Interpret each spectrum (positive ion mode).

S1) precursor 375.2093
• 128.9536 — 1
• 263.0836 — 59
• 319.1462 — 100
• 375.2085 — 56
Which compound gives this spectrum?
Precursor loses C4H8 to 319.1462. Best ion formula, uncertain: C22H32O3P+. Class: Benzene and substituted derivatives. tR 2389 s.
Possible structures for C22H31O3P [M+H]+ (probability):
bis(2-tert-butyl-4-methylphenyl) hydrogen phosphite, Cc1ccc(OP(O)Oc2ccc(C)cc2C(C)(C)C)c(C(C)(C)C)c1 0.07
bis(4-tert-butyl-2-methylphenyl) hydrogen phosphite, Cc1cc(C(C)(C)C)ccc1OP(O)Oc1ccc(C(C)(C)C)cc1C 0.05
other 0.88

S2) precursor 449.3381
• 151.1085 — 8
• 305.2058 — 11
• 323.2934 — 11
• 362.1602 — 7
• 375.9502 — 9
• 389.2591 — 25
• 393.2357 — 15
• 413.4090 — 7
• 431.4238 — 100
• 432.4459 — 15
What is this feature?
Best ion formula, uncertain: C26H45N2O4+. A better scan would help confirm this. Some main peaks are unassigned, so the spectrum may be mixed. tR 2352 s.

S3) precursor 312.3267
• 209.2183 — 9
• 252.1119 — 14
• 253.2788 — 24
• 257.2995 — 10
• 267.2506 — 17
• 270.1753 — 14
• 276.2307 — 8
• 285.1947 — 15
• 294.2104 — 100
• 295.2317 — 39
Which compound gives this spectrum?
The ion is C20H42NO+. A better scan would help confirm this. tR 2388 s.

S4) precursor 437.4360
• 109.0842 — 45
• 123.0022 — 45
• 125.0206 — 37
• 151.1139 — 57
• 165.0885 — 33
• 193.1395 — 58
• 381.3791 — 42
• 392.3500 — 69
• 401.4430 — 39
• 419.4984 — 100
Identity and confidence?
The ion is C29H57O2+. A better scan would help confirm this. Some main peaks are unassigned, so the spectrum may be mixed. tR 2361 s.

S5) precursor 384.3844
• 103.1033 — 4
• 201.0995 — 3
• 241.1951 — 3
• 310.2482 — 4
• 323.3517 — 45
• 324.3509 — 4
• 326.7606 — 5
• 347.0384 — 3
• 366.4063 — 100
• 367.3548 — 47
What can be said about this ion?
Best ion formula, uncertain: C24H50NO2+. Some main peaks are unassigned, so the spectrum may be mixed. tR 2353 s.

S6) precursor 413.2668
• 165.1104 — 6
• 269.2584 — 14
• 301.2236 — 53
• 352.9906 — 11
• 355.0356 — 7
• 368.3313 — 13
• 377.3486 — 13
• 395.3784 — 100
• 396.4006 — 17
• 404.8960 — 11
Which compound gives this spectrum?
Best ion formula, uncertain: C24H38NaO4+. A better scan would help confirm this. Some main peaks are unassigned, so the spectrum may be mixed. tR 2354 s.

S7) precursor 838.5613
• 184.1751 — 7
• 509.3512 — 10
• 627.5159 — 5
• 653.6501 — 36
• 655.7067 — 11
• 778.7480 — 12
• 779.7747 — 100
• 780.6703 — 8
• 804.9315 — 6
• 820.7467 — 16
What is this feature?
Best ion formula, uncertain: C46H81NO10P+. Some main peaks are unassigned, so the spectrum may be mixed. tR 2372 s.

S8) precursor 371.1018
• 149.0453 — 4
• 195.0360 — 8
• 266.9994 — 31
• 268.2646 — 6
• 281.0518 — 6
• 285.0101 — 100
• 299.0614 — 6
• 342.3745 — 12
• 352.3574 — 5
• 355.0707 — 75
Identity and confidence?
Likely siloxane background ion. A better scan would help confirm this. tR 2393 s.

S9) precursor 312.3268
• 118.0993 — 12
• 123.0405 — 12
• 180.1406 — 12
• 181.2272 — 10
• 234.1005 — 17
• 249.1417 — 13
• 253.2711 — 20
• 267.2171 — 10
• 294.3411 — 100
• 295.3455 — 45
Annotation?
Best ion formula, uncertain: C20H42NO+. A better scan would help confirm this. Some main peaks are unassigned, so the spectrum may be mixed. tR 2451 s.

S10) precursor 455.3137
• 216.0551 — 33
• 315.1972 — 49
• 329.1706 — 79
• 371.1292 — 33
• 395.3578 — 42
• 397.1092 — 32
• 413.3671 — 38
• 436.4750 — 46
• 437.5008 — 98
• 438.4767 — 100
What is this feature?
Best ion formula, uncertain: C27H44NaO4+. A better scan would help confirm this. tR 2403 s.

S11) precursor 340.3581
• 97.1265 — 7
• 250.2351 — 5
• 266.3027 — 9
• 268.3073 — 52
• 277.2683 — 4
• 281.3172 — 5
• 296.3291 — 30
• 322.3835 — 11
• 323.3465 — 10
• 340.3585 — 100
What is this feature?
Best ion formula, uncertain: C22H46NO+. A better scan would help confirm this. tR 2398 s.

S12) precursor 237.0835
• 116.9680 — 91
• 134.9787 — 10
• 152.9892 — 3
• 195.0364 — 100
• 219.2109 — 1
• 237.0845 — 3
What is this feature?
Likely calcium adduct ion: CaC8H21O3S+. tR 2442 s.

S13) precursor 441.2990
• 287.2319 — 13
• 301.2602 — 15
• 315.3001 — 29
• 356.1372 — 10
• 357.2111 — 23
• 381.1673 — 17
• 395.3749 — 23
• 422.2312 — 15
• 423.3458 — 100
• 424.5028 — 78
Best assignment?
Best ion formula, uncertain: C26H42NaO4+. Another ion of the same compound would help confirm this. Some main peaks are unassigned, so the spectrum may be mixed. tR 2410 s.

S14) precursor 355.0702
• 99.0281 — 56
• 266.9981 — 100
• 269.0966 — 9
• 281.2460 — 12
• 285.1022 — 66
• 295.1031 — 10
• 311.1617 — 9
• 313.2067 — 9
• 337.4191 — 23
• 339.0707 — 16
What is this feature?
Likely siloxane background ion. A better scan would help confirm this. tR 2422 s.

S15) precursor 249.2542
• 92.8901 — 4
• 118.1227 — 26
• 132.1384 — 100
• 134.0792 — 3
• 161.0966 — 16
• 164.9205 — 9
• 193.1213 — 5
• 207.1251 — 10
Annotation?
By mass alone: 132.1384 C7H18NO+, 118.1227 C6H16NO+. tR 2407 s.

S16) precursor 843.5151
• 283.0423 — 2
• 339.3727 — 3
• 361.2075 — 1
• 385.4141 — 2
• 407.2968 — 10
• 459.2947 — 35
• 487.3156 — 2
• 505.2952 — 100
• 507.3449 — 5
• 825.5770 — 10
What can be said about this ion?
Best ion formula, uncertain: C46H77NaO10P+. tR 2379 s.

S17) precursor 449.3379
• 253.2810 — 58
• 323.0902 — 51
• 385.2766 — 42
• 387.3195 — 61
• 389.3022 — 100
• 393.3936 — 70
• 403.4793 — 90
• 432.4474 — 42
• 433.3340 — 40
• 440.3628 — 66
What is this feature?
Best ion formula, uncertain: C26H45N2O4+. A better scan would help confirm this. Some main peaks are unassigned, so the spectrum may be mixed. tR 2415 s.

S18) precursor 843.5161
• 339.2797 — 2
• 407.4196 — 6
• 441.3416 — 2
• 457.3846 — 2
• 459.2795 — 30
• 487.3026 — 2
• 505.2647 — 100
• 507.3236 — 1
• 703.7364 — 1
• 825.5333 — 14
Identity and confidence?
Best ion formula, uncertain: C46H77NaO10P+. A better scan would help confirm this. tR 2440 s.

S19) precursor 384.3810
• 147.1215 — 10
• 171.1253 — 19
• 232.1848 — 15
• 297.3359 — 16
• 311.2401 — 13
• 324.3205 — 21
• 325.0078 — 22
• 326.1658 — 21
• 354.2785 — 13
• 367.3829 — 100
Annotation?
No confident match or formula. tR 2419 s.

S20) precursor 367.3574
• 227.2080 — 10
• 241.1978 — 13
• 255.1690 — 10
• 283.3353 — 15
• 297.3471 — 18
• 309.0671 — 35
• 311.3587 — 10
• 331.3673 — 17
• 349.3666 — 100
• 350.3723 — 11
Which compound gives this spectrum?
Best ion formula, uncertain: C24H47O2+. Some main peaks are unassigned, so the spectrum may be mixed. tR 2362 s.

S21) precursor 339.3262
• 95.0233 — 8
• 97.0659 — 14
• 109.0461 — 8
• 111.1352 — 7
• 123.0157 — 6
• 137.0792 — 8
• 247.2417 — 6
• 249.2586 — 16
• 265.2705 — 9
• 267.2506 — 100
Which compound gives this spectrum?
Best ion formula, uncertain: C22H43O2+. Some main peaks are unassigned, so the spectrum may be mixed. tR 2425 s.

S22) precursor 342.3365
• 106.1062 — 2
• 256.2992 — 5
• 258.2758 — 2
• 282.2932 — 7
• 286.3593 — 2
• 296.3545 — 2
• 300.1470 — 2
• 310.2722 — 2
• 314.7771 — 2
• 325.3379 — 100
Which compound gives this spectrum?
Best ion formula, uncertain: C21H44NO2+. A better scan would help confirm this. Some main peaks are unassigned, so the spectrum may be mixed. tR 2374 s.

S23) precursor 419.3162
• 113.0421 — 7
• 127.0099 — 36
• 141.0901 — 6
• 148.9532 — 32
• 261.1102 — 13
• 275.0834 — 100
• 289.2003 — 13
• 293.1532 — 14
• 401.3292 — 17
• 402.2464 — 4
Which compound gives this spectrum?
The ion is C26H43O4+. A better scan would help confirm this. Some main peaks are unassigned, so the spectrum may be mixed. tR 2412 s.

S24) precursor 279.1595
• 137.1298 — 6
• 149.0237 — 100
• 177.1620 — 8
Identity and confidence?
Ion C16H23O4+, likely [M+H]+ of C16H22O4; structure open. Class: Benzene and substituted derivatives. tR 2412 s.
Possible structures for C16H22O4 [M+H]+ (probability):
Dibutyl phthalate, CCCCOC(=O)c1ccccc1C(=O)OCCCC 0.30
Diisobutyl phthalate, CC(C)COC(=O)c1ccccc1C(=O)OCC(C)C 0.07
Octyl hydrogen phthalate, CCCCCCCCOC(=O)c1ccccc1C(=O)O 0.06
other 0.57

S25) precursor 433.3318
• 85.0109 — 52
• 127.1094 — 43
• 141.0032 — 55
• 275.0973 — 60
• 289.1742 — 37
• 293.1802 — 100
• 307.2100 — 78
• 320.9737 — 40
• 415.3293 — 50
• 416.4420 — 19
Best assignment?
Best ion formula, uncertain: C27H45O4+. Some main peaks are unassigned, so the spectrum may be mixed. tR 2376 s.

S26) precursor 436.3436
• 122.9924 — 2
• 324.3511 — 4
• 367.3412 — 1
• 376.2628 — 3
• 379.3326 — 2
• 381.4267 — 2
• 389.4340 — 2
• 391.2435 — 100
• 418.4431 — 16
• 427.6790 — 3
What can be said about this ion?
The ion is C26H46NO4+. A better scan would help confirm this. Some main peaks are unassigned, so the spectrum may be mixed. tR 2365 s.

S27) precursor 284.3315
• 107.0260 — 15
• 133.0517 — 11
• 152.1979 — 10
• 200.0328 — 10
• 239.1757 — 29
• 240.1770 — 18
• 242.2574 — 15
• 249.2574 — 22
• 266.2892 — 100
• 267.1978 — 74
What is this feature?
Best ion formula, uncertain: C19H42N+. Some main peaks are unassigned, so the spectrum may be mixed. tR 2368 s.

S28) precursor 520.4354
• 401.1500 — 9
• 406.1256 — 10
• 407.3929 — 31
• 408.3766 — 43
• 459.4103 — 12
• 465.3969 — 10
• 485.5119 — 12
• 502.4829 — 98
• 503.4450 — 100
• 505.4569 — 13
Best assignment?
Best ion formula, uncertain: C32H58NO4+. A better scan would help confirm this. Some main peaks are unassigned, so the spectrum may be mixed. tR 2458 s.

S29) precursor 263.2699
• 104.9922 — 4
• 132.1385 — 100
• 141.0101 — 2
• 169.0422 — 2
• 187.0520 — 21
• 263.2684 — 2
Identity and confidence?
Best ion formula, uncertain: C14H35N2O2+. A better scan would help confirm this. tR 2403 s.

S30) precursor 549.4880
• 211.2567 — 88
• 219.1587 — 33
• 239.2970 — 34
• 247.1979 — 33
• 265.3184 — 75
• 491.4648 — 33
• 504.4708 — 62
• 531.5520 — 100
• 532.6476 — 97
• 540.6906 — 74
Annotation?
The ion is C35H65O4+. A better scan would help confirm this. Some main peaks are unassigned, so the spectrum may be mixed. tR 2435 s.

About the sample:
Species: Homo sapiens
MS platform: LTQ Orbitrap Velos
Time: 24 h
Treatment: icMERS-CoV infection
Material: primary lung fibroblasts
Method: lipidomics LC-MS/MS, positive mode, HSS T3, LTQ Orbitrap Velos
Dataset: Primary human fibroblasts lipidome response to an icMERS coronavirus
